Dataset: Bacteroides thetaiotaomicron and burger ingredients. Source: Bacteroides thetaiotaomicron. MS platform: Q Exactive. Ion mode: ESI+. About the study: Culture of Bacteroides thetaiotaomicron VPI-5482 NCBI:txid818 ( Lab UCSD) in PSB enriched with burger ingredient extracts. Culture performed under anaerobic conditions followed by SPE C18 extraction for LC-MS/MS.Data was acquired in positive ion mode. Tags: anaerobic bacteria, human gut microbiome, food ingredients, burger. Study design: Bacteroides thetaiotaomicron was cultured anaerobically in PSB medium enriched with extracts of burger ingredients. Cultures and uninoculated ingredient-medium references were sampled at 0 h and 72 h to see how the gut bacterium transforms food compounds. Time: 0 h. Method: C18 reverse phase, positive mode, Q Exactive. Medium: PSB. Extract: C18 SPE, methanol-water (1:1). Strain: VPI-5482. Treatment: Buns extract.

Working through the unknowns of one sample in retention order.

{"Title": 1, "SelectedIonMz": 692.4026, "PrecursorCharge": "1+", "RetentionTimeS": 401, "MZ": [70.0655, 72.0811, 86.0966, 127.0865, 155.0817, 209.0921, 215.1392, 272.1607, 280.1662, 478.2665], "rel": [678, 739, 677, 333, 267, 97, 999, 242, 102, 114], "ion": ["C4H8N+", "C4H10N+", "C5H12N+", "C6H11N2O+", "C7H11N2O2+", "C10H13N2O3+", "C10H19N2O3+", "C12H22N3O4+", "C14H22N3O3+", "C23H36N5O6+"]}
Annotation: Ion C33H54N7O9+, likely [M+H]+ of C33H53N7O9; structure open. Confidence 0.74.
Ranked candidates: CC(C)CC(NC(=O)C(NC(=O)C1CCCN1C(=O)C1CCC(=O)N1)C(C)C)C(=O)NCC(=O)N1CCCC1C(=O)NC(C(=O)O)C(C)C as [M+H]+ (in silico), p=0.11 | CC(C)CC(NC(=O)C(NC(=O)C1CCCN1C(=O)C(N)CCC(=O)O)C(C)C)C(=O)NCC(=O)N1CCCC1C(=O)NC(C(=O)O)C(C)C as [M+H-H2O]+, p=0.03 | CCC(C)C(NC(=O)C(NC(=O)C1CCCN1C(=O)C1CCC(=O)N1)C(C)C)C(=O)NCC(=O)N1CCCC1C(=O)NC(C(=O)O)C(C)C as [M+H]+ (in silico), p=0.03 | not listed, p=0.83

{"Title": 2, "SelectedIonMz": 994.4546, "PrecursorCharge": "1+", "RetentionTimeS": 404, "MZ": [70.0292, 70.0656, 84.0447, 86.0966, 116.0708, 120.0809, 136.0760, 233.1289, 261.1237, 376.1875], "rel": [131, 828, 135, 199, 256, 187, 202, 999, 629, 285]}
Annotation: Small ions: 136.0760 C8H10NO+, 120.0809 C8H10N+, 116.0708 C5H10NO2+, 86.0966 C5H12N+, 84.0447 C4H6NO+, 70.0656 C4H8N+, 70.0292 C3H4NO+. Possible markers: 136.0760 (tyrosine immonium), 120.0809 (phenylalanine immonium), 86.0966 (leucine or isoleucine immonium).

{"Title": 3, "SelectedIonMz": 986.5369, "PrecursorCharge": "1+", "RetentionTimeS": 404, "MZ": [70.0655, 136.0759, 155.0818, 183.1494, 217.1339, 235.1443, 252.1350, 263.1393, 337.2243, 365.2187], "rel": [999, 206, 518, 572, 361, 162, 194, 164, 394, 232], "ion": ["C4H8N+", "C8H10NO+", "C7H11N2O2+", "C10H19N2O+", "C13H17N2O+", "C13H19N2O2+", "C12H18N3O3+", "C14H19N2O3+", "C17H29N4O3+", ""]}
Annotation: Tentatively CCC(C)C(NC(=O)C1CCCN1C(=O)CNC(=O)C1CCCN1C(=O)C(Cc1ccccc1)NC(=O)C1CCCN1C(=O)C(Cc1ccc(O)cc1)NC(=O)C(N)C(C)C)C(=O)N1CCCC1C(=O)O or a related isomer (C51H71N9O11, [M+H]+). Confidence 0.52.
Ranked candidates for C51H71N9O11 [M+H]+: CCC(C)C(NC(=O)C1CCCN1C(=O)CNC(=O)C1CCCN1C(=O)C(Cc1ccccc1)NC(=O)C1CCCN1C(=O)C(Cc1ccc(O)cc1)NC(=O)C(N)C(C)C)C(=O)N1CCCC1C(=O)O, p=0.35 | not listed, p=0.65

{"Title": 4, "SelectedIonMz": 962.5010, "PrecursorCharge": "1+", "RetentionTimeS": 405, "MZ": [70.0655, 72.0814, 120.0813, 169.0981, 199.1078, 217.1343, 227.1028, 229.1552, 245.1294, 326.1704], "rel": [999, 102, 148, 53, 244, 355, 665, 60, 130, 194], "ion": ["C4H8N+", "C4H10N+", "C8H10N+", "C8H13N2O2+", "C9H15N2O3+", "C13H17N2O+", "C10H15N2O4+", "C11H21N2O3+", "C14H17N2O2+", "C15H24N3O5+"]}
Annotation: Ion C48H68N9O12+, likely [M+H]+ of C48H67N9O12; structure open. Confidence 0.90.
Ranked candidates for C48H67N9O12 [M+H]+: CC(NC(=O)C(N)C(C)C)C(=O)N1CCCC1C(=O)NC(Cc1ccccc1)C(=O)N1CCCC1C(=O)NC(CCC(=O)O)C(=O)NC(C(=O)NC(Cc1ccccc1)C(=O)NCC(=O)O)C(C)C (in silico), p=0.10 | not listed, p=0.90

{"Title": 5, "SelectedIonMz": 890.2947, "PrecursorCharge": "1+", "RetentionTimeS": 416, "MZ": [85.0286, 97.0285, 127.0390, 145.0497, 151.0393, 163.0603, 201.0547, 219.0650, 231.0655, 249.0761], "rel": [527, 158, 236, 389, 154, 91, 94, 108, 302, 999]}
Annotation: Small ions: 163.0603 C6H11O5+, 145.0497 C6H9O4+, 127.0390 C6H7O3+, 97.0285 C5H5O2+, 85.0286 C4H5O2+.

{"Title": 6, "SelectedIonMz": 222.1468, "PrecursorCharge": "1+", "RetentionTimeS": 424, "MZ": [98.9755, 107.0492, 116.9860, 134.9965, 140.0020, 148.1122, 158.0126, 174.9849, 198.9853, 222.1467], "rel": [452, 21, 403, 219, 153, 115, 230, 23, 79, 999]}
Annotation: The ion is C11H21NNaO2+. This ion alone may not settle the call. Much of the strong signal is not assigned to this ion.

{"Title": 7, "SelectedIonMz": 474.3072, "PrecursorCharge": "1+", "RetentionTimeS": 429, "MZ": [81.0702, 95.0858, 113.0961, 149.1326, 165.1280, 182.1539, 212.1652, 277.2169, 279.2317, 294.2432], "rel": [514, 329, 353, 539, 368, 420, 841, 659, 350, 999], "ion": ["C6H9+", "C7H11+", "C7H13O+", "C11H17+", "C11H17O+", "C11H20NO+", "C12H22NO2+", "C18H29O2+", "C18H31O2+", "C18H32NO2+"]}
Annotation: Best ion formula, uncertain: C24H44NO8+. Confidence 0.70.

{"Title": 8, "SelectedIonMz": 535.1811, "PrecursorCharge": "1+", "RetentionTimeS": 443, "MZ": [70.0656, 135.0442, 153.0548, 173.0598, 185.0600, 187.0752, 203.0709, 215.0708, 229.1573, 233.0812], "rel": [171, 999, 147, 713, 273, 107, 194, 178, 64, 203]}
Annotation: Small ions: 153.0548 C8H9O3+, 70.0656 C4H8N+. Possible markers: 70.0656 (proline immonium). Formula candidates: C18H35N2O14S+ (78% of fragment height).

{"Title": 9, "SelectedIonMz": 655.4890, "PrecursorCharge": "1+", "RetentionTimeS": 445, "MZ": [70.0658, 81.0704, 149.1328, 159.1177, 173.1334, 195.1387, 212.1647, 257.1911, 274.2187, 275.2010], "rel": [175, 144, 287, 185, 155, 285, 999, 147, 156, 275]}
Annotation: Small ions: 173.1334 C13H17+, 159.1177 C12H15+, 149.1328 C11H17+, 81.0704 C6H9+, 70.0658 C4H8N+. Possible markers: 70.0658 (proline immonium). Formula candidates: C36H67N2O8+ (92% of fragment height).

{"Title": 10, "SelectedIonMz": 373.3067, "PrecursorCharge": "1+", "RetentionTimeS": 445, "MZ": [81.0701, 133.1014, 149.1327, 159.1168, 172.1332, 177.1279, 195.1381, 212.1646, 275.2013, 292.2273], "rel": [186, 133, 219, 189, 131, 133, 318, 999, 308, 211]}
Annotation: Formula candidates: C20H41N2O4+ (89% of fragment height). If right, neutral C20H40N2O4, [M+H]+. Under C20H41N2O4+: peaks explained: 292.2273 C18H30NO2+, 212.1646 C12H22NO2+, 195.1381 C12H19O2+, 177.1279 C12H17O+, 172.1332 C9H18NO2+, 159.1168 C12H15+, 149.1327 C11H17+, 133.1014 C10H13+, 81.0701 C6H9+.

{"Title": 11, "SelectedIonMz": 347.2913, "PrecursorCharge": "1+", "RetentionTimeS": 472, "MZ": [109.1013, 149.1326, 155.1068, 170.1175, 172.1333, 173.1176, 195.1375, 212.1646, 277.2163, 294.2432], "rel": [227, 168, 325, 177, 999, 315, 140, 410, 176, 166], "ion": ["C8H13+", "C11H17+", "C9H15O2+", "C9H16NO2+", "C9H18NO2+", "C9H17O3+", "", "", "", "C18H32NO2+ (2 H2O + NH3 lost)"]}
Annotation: Best ion formula, uncertain: C18H39N2O4+. Confidence 0.81.

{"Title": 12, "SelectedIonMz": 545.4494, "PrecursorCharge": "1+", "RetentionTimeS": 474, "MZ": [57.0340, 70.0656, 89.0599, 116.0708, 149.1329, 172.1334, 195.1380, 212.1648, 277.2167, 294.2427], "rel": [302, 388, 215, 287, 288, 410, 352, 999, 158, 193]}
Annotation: Small ions: 172.1334 C9H18NO2+, 149.1329 C11H17+, 116.0708 C5H10NO2+, 89.0599 C4H9O2+, 70.0656 C4H8N+, 57.0340 C3H5O+. Possible markers: 89.0599 (polyethylene glycol unit), 70.0656 (proline immonium).

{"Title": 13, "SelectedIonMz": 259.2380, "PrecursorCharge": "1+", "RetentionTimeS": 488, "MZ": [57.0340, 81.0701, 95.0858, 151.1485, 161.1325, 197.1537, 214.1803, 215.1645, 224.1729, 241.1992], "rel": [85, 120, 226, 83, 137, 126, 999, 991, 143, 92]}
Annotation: Losses from the precursor: C2H7N to 214.1803. Small ions: 151.1485 C11H19+, 95.0858 C7H11+, 81.0701 C6H9+, 57.0340 C3H5O+.

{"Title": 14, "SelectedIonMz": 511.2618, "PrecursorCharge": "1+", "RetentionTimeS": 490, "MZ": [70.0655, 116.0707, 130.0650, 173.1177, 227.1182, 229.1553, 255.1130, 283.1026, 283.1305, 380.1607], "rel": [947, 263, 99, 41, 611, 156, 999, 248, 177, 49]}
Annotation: Small ions: 130.0650 C9H8N+, 116.0707 C5H10NO2+, 70.0655 C4H8N+. Possible markers: 70.0655 (proline immonium). Formula candidates: C20H39N4O11+ (84% of fragment height).

{"Title": 15, "SelectedIonMz": 426.3073, "PrecursorCharge": "1+", "RetentionTimeS": 490, "MZ": [57.0340, 59.0497, 89.0598, 99.0806, 101.0961, 115.0756, 133.0860, 157.1226, 177.1122, 195.1231], "rel": [999, 191, 277, 160, 66, 134, 99, 464, 62, 71], "ion": ["C3H5O+", "C3H7O+", "C4H9O2+", "C6H11O+", "C6H13O+", "C6H11O2+", "C6H13O3+", "C9H17O2+", "C8H17O4+", "C8H19O5+"]}
Annotation: Ion C20H44NO8+, likely [M+NH4]+ of C20H40O8; structure open. Class: Organooxygen compounds. Confidence 0.89.
Ranked candidates for C20H40O8 [M+NH4]+: C=CCOCC(C)OCC(C)OCC(C)OCCOCCOCCOCCO (in silico), p=0.18 | not listed, p=0.82

{"Title": 16, "SelectedIonMz": 366.2643, "PrecursorCharge": "1+", "RetentionTimeS": 494, "MZ": [71.0859, 90.0551, 99.0805, 151.1120, 161.1328, 179.1428, 259.2055, 277.2167, 320.2590, 348.2544], "rel": [265, 999, 207, 201, 163, 140, 201, 483, 293, 146], "ion": ["C5H11+", "C3H8NO2+", "C6H11O+", "C10H15O+", "C12H17+", "C12H19O+", "C18H27O+", "C18H29O2+ (C3H7NO2 lost)", "C20H34NO2+ (CH2O2 lost)", "C21H34NO3+ (H2O lost)"]}
Annotation: Tentatively the lipid FA 18:3;O amide of alanine (C21H35NO4, [M+H]+). Confidence 0.59.

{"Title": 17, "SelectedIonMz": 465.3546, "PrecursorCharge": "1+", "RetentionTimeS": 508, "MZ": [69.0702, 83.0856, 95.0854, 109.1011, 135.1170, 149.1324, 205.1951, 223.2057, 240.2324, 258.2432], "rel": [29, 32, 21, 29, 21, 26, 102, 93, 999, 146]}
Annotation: Formula candidates: C23H49N2O7+ (100% of fragment height).

{"Title": 18, "SelectedIonMz": 447.3223, "PrecursorCharge": "1+", "RetentionTimeS": 519, "MZ": [100.0757, 159.1171, 175.1128, 317.2263, 335.2373, 352.2641, 353.2477, 370.2746, 388.2847, 406.2942], "rel": [259, 238, 144, 290, 836, 494, 682, 669, 999, 265], "ion": ["C5H10NO+", "C12H15+", "C12H15O+", "C24H29+", "C24H31O+", "C24H34NO+ (C2H9NO3 lost)", "C24H33O2+ (C2H10N2O2 lost)", "C24H36NO2+ (C2H7NO2 lost)", "C24H38NO3+ (C2H5NO lost)", "C24H40NO4+ (C2H3N lost)"]}
Annotation: Best ion formula, uncertain: C26H43N2O4+. Confidence 0.69.

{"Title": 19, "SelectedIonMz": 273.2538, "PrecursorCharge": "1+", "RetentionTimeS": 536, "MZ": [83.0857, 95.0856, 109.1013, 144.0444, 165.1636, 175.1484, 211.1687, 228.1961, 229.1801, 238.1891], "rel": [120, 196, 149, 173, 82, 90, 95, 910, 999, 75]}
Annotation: Losses from the precursor: C2H7N to 228.1961. Small ions: 165.1636 C12H21+, 109.1013 C8H13+, 95.0856 C7H11+, 83.0857 C6H11+.

{"Title": 20, "SelectedIonMz": 276.2331, "PrecursorCharge": "1+", "RetentionTimeS": 538, "MZ": [93.0700, 107.0857, 121.1014, 135.1169, 147.1169, 149.1329, 161.1326, 241.1961, 259.2063, 276.2325], "rel": [448, 472, 477, 715, 530, 518, 679, 504, 765, 999], "ion": ["C7H9+", "C8H11+", "C9H13+", "C10H15+", "C11H15+", "C11H17+", "C12H17+", "C18H25+ (H2O + NH3 lost)", "C18H27O+ (NH3 lost)", "precursor"]}
Annotation: Tentatively the lipid FA 18:4 amide (C18H29NO, [M+H]+). Confidence 0.51.

{"Title": 21, "SelectedIonMz": 431.2069, "PrecursorCharge": "1+", "RetentionTimeS": 539, "MZ": [69.0338, 91.0544, 93.0699, 107.0856, 119.0857, 133.0650, 135.0806, 151.0759], "rel": [51, 25, 22, 252, 999, 50, 419, 59], "ion": ["C4H5O+", "", "", "C8H11+", "C9H11+", "C9H9O+", "C9H11O+", "C9H11O2+"]}
Annotation: Best ion formula, uncertain: C24H31O7+. Confidence 0.63.

{"Title": 22, "SelectedIonMz": 254.2485, "PrecursorCharge": "1+", "RetentionTimeS": 540, "MZ": [69.0703, 81.0700, 83.0857, 95.0857, 97.1013, 135.1171, 189.9764, 208.2061, 219.2110, 254.2483], "rel": [712, 459, 720, 613, 500, 471, 722, 446, 431, 999], "ion": ["C5H9+", "C6H9+", "C6H11+", "C7H11+", "C7H13+", "C10H15+", "", "C14H26N+ (C2H6O lost)", "C16H27+ (H2O + NH3 lost)", "precursor"]}
Annotation: The ion is C16H32NO+. Confidence 1.00.

{"Title": 23, "SelectedIonMz": 271.2386, "PrecursorCharge": "1+", "RetentionTimeS": 540, "MZ": [69.0703, 95.0856, 109.1013, 135.1169, 152.1436, 191.1796, 208.2061, 236.2011, 254.2117, 271.2383], "rel": [39, 73, 61, 43, 46, 44, 150, 88, 999, 103], "ion": ["", "C7H11+", "C8H13+", "C10H15+", "C10H18N+", "C14H23+ (CH8N2O2 lost)", "C14H26N+ (CH5NO2 lost)", "C15H26NO+ (H2O + NH3 lost)", "C15H28NO2+ (NH3 lost)", "precursor"]}
Annotation: Tentatively pentadecanediamide, NC(=O)CCCCCCCCCCCCCC(N)=O or a related isomer (C15H30N2O2, [M+H]+). Class: Fatty Acyls. Confidence 0.50.
Ranked candidates for C15H30N2O2 [M+H]+: pentadecanediamide, NC(=O)CCCCCCCCCCCCCC(N)=O, p=0.39 | not listed, p=0.61

{"Title": 24, "SelectedIonMz": 528.3748, "PrecursorCharge": "1+", "RetentionTimeS": 542, "MZ": [57.0341, 59.0497, 81.0698, 89.0596, 97.0648, 99.0805, 115.0754, 133.0861, 157.1227, 239.1491], "rel": [999, 221, 43, 207, 62, 147, 208, 231, 436, 53], "ion": ["C3H5O+", "C3H7O+", "C6H9+", "C4H9O2+", "C6H9O+", "C6H11O+", "C6H11O2+", "C6H13O3+", "C9H17O2+", "C10H23O6+"]}
Annotation: Ion C25H54NO10+, likely [M+NH4]+ of C25H50O10; structure open. Class: Organooxygen compounds. Confidence 0.88.
Ranked candidates for C25H50O10 [M+NH4]+: C=CCOCC(C)OCC(C)OCC(C)OCC(C)OCCOCCOCCOCCOCCO (in silico), p=0.18 | not listed, p=0.82

{"Title": 25, "SelectedIonMz": 498.3643, "PrecursorCharge": "1+", "RetentionTimeS": 575, "MZ": [57.0340, 59.0497, 81.0699, 89.0600, 99.0804, 115.0755, 133.0861, 151.0962, 157.1225, 215.1644], "rel": [999, 250, 67, 71, 169, 244, 91, 36, 583, 43], "ion": ["C3H5O+", "C3H7O+", "C6H9+", "C4H9O2+", "C6H11O+", "C6H11O2+", "C6H13O3+", "", "C9H17O2+", "C12H23O3+"]}
Annotation: Ion C24H52NO9+, likely [M+NH4]+ of C24H48O9; structure open. Confidence 0.85.
Ranked candidates for C24H48O9 [M+NH4]+: C=CCOCC(C)OCC(C)OCC(C)OCC(C)OCC(C)OCCOCCOCCO (in silico), p=0.17 | not listed, p=0.83

{"Title": 26, "SelectedIonMz": 313.1648, "PrecursorCharge": "1+", "RetentionTimeS": 612, "MZ": [57.0704, 95.0854, 109.1014, 125.0961, 139.0755, 149.1328, 151.1482, 167.1432, 195.1382, 313.1649], "rel": [55, 62, 139, 47, 100, 101, 108, 80, 999, 107], "ion": ["C4H9+", "C7H11+", "C8H13+", "C8H13O+", "C8H11O2+", "C11H17+", "C11H19+", "C11H19O+", "C12H19O2+", "precursor"]}
Annotation: Best ion formula, uncertain: C16H25O6+. Confidence 0.69.

{"Title": 27, "SelectedIonMz": 600.4344, "PrecursorCharge": "1+", "RetentionTimeS": 617, "MZ": [57.0341, 59.0496, 81.0702, 89.0598, 99.0804, 101.0960, 115.0753, 117.0914, 133.0862, 157.1226], "rel": [999, 250, 54, 102, 160, 37, 255, 41, 35, 359], "ion": ["C3H5O+", "C3H7O+", "C6H9+", "C4H9O2+", "C6H11O+", "", "C6H11O2+", "C6H13O2+", "", "C9H17O2+"]}
Annotation: Ion C29H62NO11+, likely [M+NH4]+ of C29H58O11; structure open. Confidence 0.87.

{"Title": 28, "SelectedIonMz": 311.1861, "PrecursorCharge": "1+", "RetentionTimeS": 627, "MZ": [57.0705, 111.0444, 153.0551, 181.0499, 191.1064, 209.1174, 237.1123, 255.1231, 293.1755, 311.1848], "rel": [117, 26, 76, 50, 45, 975, 999, 191, 97, 94], "ion": ["C4H9+", "", "C8H9O3+", "C9H9O4+", "C12H15O2+", "C12H17O3+", "C13H17O4+ (C4H10O lost)", "C13H19O5+ (C4H8 lost)", "C17H25O4+ (H2O lost)", "precursor"]}
Annotation: Ion C17H27O5+, likely [M+H]+ of C17H26O5; structure open. Confidence 0.88.

{"Title": 29, "SelectedIonMz": 256.2273, "PrecursorCharge": "1+", "RetentionTimeS": 629, "MZ": [69.0703, 81.0701, 83.0858, 95.0856, 97.1013, 109.1013, 132.9583, 191.9717, 203.1796, 256.2274], "rel": [291, 499, 419, 767, 360, 535, 419, 999, 248, 350], "ion": ["C5H9+", "C6H9+", "C6H11+", "C7H11+", "C7H13+", "C8H13+", "", "", "C15H23+ (2 H2O + NH3 lost)", "precursor"]}
Annotation: The ion is C15H30NO2+. Confidence 0.99.

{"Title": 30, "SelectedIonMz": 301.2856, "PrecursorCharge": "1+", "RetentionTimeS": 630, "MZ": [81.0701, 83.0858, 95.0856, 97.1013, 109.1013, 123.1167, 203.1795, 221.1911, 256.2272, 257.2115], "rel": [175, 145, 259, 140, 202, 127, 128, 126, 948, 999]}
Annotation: Losses from the precursor: C2H7N to 256.2272. Small ions: 123.1167 C9H15+, 109.1013 C8H13+, 97.1013 C7H13+, 95.0856 C7H11+, 83.0858 C6H11+, 81.0701 C6H9+.
